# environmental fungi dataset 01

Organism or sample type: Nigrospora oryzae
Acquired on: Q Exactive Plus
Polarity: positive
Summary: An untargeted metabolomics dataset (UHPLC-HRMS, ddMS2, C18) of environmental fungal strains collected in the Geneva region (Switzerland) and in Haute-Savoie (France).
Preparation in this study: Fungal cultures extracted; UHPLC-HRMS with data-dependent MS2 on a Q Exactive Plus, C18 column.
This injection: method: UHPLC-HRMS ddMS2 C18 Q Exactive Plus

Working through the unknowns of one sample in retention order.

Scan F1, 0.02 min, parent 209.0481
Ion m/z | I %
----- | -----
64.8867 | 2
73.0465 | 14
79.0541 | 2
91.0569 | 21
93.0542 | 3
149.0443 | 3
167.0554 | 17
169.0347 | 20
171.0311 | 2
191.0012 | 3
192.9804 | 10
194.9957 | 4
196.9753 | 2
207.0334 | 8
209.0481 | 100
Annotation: Likely siloxane background ion.

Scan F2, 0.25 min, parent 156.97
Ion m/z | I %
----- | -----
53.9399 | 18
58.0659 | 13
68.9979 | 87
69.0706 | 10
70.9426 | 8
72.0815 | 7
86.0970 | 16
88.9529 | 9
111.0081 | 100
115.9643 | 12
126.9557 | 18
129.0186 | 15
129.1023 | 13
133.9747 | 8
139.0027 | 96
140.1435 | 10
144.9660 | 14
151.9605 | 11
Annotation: No annotation.

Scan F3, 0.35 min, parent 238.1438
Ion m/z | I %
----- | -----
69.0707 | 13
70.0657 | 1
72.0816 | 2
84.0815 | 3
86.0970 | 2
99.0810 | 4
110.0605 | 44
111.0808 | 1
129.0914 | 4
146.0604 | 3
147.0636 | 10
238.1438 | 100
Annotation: By mass alone: 129.0914 C7H13O2+, 110.0605 C6H8NO+, 99.0810 C6H11O+, 86.0970 C5H12N+.
